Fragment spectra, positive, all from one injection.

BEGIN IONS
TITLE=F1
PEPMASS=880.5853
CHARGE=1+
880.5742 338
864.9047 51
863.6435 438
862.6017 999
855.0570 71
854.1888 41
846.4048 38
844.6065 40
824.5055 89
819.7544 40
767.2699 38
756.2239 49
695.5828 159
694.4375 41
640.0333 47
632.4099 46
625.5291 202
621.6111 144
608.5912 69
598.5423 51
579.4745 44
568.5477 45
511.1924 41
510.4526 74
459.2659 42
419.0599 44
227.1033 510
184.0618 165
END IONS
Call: Tentative composition C45H87NO13P+. A better scan would help confirm this. RT = 1562 s

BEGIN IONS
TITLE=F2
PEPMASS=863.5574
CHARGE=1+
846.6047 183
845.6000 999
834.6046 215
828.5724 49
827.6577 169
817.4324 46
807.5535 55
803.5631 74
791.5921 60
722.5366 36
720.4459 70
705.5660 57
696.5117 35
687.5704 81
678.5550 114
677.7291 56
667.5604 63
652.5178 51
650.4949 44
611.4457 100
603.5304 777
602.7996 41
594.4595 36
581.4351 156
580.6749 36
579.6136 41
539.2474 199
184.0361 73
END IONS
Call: Tentative composition C45H84O13P+. A better scan would help confirm this. Some main peaks are unassigned, so the spectrum may be mixed. RT = 1541 s

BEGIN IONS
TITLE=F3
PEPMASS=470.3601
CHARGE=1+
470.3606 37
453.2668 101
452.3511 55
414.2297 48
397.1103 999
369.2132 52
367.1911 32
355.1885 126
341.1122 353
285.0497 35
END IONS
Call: Ion formula C30H48NO3+; adduct and structure open. A better scan would help confirm this. Some main peaks are unassigned, so the spectrum may be mixed. RT = 1553 s

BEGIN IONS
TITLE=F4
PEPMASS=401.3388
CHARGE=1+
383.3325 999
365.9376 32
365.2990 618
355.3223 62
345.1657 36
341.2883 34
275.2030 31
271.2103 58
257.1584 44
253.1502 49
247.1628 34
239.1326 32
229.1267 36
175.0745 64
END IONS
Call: Tentative composition C27H45O2+. RT = 1563 s

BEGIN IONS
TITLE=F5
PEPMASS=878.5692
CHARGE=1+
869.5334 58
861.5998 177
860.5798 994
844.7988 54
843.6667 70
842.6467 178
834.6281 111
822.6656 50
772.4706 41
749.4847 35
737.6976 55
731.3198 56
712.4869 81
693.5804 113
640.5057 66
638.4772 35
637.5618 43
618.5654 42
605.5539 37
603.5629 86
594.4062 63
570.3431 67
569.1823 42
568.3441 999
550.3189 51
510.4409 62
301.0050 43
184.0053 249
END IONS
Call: Tentative composition C45H85NO13P+. RT = 1536 s

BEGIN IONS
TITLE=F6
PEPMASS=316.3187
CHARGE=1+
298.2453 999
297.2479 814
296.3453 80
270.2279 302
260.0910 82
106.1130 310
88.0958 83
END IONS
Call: Tentative composition C19H42NO2+. A better scan would help confirm this. RT = 1558 s

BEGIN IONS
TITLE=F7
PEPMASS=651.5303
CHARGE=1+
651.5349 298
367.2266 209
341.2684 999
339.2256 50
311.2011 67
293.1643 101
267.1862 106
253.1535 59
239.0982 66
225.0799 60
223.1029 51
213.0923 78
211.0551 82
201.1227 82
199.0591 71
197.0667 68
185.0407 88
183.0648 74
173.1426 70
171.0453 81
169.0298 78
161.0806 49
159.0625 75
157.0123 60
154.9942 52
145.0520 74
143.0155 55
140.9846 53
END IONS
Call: Likely formula C43H72O5 ([M+H-H2O]+, ion C43H71O4+). A better scan would help confirm this. Estimated probability 0.88. RT = 1539 s.
Peak formulas, by exact mass: m/z 651.5349 precursor | m/z 341.2684 C20H37O4+ | m/z 183.0648 C9H11O4+ | m/z 161.0806 C7H13O4+

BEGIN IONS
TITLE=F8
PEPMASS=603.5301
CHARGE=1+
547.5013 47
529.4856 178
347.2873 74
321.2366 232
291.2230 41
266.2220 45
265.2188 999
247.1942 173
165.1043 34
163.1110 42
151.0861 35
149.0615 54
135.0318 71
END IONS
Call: Tentative composition C39H71O4+. A better scan would help confirm this. RT = 1557 s

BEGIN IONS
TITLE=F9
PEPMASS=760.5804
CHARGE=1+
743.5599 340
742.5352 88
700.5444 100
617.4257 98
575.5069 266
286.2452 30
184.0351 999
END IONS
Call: Ion formula C42H83NO8P+; adduct and structure open. A better scan would help confirm this. Estimated probability 0.96. RT = 1555 s.
Peak formulas, by exact mass: m/z 184.0351 C4H11NO5P+

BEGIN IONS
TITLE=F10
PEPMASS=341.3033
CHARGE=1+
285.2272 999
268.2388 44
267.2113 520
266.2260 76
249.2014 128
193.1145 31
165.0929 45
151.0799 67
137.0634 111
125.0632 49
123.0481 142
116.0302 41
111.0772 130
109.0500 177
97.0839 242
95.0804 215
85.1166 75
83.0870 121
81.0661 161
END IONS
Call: Ion formula C21H41O3+; adduct and structure open. A better scan would help confirm this. Some main peaks are unassigned, so the spectrum may be mixed. RT = 1548 s

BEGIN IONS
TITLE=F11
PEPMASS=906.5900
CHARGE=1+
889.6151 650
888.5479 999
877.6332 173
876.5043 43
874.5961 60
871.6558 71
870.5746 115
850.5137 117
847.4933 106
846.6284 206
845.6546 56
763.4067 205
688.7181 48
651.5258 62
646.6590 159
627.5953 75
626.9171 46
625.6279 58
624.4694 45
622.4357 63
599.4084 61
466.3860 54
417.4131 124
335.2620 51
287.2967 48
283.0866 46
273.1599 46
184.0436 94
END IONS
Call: Tentative composition C47H87NO13P+. What was isolated is the M+2 isotope of that ion. RT = 1560 s

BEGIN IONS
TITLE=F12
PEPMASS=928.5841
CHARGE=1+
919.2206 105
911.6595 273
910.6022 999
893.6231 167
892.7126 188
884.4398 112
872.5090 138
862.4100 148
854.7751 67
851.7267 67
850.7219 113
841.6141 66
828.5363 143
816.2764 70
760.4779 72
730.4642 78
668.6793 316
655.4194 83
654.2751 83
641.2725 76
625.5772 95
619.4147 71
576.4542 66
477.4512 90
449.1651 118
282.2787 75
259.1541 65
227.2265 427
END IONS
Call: Tentative composition C49H87NO13P+. Some main peaks are unassigned, so the spectrum may be mixed. RT = 1539 s

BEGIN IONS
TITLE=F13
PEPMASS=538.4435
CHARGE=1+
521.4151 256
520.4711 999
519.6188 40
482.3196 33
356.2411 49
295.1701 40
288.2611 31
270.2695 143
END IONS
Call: Tentative composition C32H60NO5+. A better scan would help confirm this. RT = 1556 s

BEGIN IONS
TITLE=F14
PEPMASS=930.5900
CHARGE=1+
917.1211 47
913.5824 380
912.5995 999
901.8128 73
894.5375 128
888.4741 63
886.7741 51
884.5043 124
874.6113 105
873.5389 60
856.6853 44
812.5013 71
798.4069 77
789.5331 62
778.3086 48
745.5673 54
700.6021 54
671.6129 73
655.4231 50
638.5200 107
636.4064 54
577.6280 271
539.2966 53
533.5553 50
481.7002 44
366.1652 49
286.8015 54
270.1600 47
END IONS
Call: Tentative composition C49H87NO13P+. What was isolated is the M+2 isotope of that ion. RT = 1545 s

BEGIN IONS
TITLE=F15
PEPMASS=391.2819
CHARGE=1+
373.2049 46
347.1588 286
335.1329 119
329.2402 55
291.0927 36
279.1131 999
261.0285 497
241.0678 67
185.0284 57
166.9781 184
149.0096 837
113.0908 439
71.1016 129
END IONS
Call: Tentative composition C24H39O4+. A better scan would help confirm this. Some main peaks are unassigned, so the spectrum may be mixed. RT = 1549 s

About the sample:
Source: Homo sapiens
Acquired on: LTQ Orbitrap Velos
Preparation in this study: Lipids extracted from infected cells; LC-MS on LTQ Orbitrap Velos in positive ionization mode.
Material: cells
Time: 72 h post-infection
Strain: 2B4
Method: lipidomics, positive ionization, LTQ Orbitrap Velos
Dose: MOI 5
Treatment: icSARS-CoV infection
Dataset: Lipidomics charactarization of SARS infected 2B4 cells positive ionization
